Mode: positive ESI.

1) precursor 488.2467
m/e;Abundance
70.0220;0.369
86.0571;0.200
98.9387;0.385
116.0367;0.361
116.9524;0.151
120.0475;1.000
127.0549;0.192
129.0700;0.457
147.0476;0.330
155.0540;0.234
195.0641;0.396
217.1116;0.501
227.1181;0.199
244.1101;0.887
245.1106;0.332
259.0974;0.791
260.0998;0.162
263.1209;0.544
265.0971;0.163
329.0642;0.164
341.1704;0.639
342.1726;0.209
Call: Low-mass fragments fit 127.0549 C10H7+. Observed at 1.9 min.

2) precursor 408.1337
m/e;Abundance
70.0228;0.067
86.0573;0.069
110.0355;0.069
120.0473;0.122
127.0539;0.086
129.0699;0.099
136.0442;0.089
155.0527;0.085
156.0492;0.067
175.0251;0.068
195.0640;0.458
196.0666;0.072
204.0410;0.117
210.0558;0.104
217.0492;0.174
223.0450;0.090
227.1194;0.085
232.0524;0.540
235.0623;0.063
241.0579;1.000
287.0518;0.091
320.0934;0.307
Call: Low-mass fragments fit 127.0539 C10H7+. Observed at 1.9 min.

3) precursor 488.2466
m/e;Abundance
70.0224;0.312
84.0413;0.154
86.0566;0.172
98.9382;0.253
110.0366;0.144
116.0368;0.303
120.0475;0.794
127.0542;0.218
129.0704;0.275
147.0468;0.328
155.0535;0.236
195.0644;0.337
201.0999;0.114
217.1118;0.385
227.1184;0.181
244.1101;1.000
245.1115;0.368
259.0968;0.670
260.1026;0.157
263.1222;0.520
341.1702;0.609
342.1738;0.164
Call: Low-mass fragments fit 127.0542 C10H7+. Observed at 2.0 min.

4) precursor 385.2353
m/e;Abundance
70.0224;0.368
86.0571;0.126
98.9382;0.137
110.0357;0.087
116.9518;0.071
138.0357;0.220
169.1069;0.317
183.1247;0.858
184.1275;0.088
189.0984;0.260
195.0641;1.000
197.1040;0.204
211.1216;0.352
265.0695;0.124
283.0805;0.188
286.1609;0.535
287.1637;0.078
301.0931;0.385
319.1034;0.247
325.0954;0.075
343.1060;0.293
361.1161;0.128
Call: No annotation. Observed at 2.0 min.

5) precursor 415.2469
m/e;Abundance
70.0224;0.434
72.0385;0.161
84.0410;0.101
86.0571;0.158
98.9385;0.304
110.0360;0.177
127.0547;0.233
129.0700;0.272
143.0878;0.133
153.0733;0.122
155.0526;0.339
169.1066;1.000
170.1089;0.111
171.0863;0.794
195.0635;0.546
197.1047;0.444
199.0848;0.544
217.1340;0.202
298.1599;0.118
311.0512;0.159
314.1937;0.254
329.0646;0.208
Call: Low-mass fragments fit 127.0547 C10H7+. Observed at 2.0 min.

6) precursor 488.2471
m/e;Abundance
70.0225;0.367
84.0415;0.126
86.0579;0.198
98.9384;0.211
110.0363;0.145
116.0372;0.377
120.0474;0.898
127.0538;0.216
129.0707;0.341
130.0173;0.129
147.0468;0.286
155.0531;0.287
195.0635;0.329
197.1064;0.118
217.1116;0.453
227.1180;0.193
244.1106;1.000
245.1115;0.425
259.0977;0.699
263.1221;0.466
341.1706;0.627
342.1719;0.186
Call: Low-mass fragments fit 127.0538 C10H7+. Observed at 2.0 min.

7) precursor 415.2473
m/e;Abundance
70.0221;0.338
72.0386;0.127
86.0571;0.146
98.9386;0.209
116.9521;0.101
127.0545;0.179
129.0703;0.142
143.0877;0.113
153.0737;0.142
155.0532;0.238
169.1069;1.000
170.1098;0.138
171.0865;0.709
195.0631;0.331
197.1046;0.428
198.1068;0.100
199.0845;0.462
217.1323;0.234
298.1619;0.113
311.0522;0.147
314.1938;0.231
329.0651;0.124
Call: Low-mass fragments fit 127.0545 C10H7+. Observed at 2.0 min.

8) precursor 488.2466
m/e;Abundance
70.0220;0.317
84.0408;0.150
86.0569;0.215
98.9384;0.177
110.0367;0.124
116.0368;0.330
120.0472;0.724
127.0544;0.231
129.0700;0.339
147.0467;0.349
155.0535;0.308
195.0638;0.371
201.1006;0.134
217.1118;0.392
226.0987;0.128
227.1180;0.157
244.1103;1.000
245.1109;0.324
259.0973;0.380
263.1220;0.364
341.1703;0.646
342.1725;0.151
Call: Low-mass fragments fit 127.0544 C10H7+. Observed at 2.0 min.

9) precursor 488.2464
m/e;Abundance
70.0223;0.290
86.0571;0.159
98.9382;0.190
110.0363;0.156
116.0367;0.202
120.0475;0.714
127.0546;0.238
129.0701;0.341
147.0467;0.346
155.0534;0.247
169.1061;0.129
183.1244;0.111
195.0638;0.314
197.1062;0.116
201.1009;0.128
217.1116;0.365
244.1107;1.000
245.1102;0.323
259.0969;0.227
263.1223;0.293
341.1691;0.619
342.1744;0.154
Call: Low-mass fragments fit 127.0546 C10H7+. Observed at 2.0 min.

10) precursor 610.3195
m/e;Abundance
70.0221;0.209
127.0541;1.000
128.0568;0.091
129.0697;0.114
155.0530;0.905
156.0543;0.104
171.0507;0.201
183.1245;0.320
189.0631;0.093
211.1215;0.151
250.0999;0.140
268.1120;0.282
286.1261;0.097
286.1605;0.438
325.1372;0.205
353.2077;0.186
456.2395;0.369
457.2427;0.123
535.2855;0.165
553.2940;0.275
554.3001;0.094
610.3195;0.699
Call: Neutral losses: C2H5NO2 to 535.2855. Low-mass fragments fit 127.0541 C10H7+. Observed at 2.1 min.

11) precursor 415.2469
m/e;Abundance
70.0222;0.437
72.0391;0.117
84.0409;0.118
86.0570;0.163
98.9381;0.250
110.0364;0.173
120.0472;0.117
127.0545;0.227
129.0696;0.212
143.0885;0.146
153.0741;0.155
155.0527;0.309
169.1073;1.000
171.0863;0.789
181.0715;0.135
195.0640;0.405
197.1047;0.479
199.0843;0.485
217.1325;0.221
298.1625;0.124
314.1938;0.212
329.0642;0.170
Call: Low-mass fragments fit 127.0545 C10H7+. Observed at 2.1 min.

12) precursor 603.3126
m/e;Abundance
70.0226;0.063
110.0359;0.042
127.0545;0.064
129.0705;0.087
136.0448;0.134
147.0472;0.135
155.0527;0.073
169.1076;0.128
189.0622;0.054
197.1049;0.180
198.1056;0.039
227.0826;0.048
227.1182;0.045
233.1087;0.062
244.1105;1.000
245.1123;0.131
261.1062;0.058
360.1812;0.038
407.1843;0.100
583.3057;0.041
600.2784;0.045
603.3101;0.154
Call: Low-mass fragments fit 169.1076 C7H13N4O+, 127.0545 C10H7+. Observed at 2.1 min.

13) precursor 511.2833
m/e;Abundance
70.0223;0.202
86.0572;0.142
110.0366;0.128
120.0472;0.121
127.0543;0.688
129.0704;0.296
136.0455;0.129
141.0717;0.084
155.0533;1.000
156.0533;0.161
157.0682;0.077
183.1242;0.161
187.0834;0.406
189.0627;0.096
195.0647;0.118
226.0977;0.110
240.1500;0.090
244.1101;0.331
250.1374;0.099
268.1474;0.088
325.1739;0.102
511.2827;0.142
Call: Low-mass fragments fit 127.0543 C10H7+. Observed at 2.1 min.

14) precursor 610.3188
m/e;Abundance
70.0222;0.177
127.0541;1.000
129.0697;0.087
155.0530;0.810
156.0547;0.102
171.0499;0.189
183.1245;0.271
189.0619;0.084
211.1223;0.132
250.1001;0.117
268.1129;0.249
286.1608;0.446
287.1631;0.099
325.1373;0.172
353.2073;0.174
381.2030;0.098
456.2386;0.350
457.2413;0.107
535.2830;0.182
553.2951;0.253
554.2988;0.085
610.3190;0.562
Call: Low-mass fragments fit 127.0541 C10H7+. Observed at 2.1 min.

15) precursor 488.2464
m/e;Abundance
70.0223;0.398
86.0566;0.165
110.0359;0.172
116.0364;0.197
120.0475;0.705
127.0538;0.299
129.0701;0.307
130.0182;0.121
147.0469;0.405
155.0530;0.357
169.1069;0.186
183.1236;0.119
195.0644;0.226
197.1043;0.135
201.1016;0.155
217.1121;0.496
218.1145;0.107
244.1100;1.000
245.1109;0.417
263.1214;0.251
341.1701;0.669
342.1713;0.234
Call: Low-mass fragments fit 127.0538 C10H7+. Observed at 2.1 min.

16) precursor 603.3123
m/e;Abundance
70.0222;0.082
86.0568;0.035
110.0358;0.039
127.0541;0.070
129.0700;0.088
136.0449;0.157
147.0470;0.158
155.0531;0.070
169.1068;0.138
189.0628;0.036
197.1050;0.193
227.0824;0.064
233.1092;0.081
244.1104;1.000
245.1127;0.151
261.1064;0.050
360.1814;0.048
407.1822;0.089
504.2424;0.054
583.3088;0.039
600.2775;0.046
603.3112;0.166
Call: Low-mass fragments fit 127.0541 C10H7+. Observed at 2.1 min.

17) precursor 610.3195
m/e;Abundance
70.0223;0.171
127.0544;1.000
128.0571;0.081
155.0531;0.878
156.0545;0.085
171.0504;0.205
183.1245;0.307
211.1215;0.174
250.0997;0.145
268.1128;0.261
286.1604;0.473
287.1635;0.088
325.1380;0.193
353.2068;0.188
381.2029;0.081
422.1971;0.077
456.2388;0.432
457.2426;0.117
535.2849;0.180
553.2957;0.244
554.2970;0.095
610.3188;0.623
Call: Neutral losses: C2H5NO2 to 535.2849. Low-mass fragments fit 127.0544 C10H7+. Observed at 2.1 min.

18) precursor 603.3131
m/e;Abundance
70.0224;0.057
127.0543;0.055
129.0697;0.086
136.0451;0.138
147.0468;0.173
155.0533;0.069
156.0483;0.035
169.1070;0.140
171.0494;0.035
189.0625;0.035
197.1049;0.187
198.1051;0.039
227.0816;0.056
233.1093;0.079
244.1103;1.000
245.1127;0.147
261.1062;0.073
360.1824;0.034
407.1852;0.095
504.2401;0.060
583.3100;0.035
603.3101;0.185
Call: Low-mass fragments fit 127.0543 C10H7+. Observed at 2.1 min.

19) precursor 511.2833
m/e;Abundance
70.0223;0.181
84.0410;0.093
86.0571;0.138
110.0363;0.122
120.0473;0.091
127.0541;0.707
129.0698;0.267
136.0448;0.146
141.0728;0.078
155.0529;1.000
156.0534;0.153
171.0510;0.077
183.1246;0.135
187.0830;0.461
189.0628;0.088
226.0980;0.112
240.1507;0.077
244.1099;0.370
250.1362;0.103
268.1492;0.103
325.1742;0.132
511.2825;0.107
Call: Low-mass fragments fit 127.0541 C10H7+. Observed at 2.1 min.

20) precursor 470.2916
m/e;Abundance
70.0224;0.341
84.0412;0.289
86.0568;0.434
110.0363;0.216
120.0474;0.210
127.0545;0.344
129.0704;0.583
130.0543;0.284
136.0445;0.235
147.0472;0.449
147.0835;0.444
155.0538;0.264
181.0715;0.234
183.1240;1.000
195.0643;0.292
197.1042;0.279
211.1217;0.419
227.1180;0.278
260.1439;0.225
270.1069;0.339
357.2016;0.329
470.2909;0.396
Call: Low-mass fragments fit 127.0545 C10H7+. Observed at 2.1 min.

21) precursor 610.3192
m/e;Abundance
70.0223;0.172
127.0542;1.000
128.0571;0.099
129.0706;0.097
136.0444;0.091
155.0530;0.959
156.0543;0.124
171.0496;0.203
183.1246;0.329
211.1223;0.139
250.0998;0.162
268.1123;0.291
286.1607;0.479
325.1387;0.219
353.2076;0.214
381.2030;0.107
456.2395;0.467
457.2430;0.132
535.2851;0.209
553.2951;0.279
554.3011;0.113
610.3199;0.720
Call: Neutral losses: C2H5NO2 to 535.2851. Low-mass fragments fit 127.0542 C10H7+. Observed at 2.2 min.

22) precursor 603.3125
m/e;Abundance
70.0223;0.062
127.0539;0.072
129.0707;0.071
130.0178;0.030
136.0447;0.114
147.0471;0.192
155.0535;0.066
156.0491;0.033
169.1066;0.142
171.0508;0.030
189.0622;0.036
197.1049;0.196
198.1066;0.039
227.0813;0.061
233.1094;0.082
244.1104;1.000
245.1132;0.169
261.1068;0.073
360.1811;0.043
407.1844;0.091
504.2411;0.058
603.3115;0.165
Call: Low-mass fragments fit 127.0539 C10H7+. Observed at 2.2 min.

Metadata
Organism or sample type: Paenibacillus
Mass spectrometer: impact HD
Study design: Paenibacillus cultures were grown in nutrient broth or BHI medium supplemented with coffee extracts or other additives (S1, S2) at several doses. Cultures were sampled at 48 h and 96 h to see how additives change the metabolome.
Material: bacterial culture extract
Medium: Nutrient Broth
Treatment: coffee extract
Time: 96 h
Project: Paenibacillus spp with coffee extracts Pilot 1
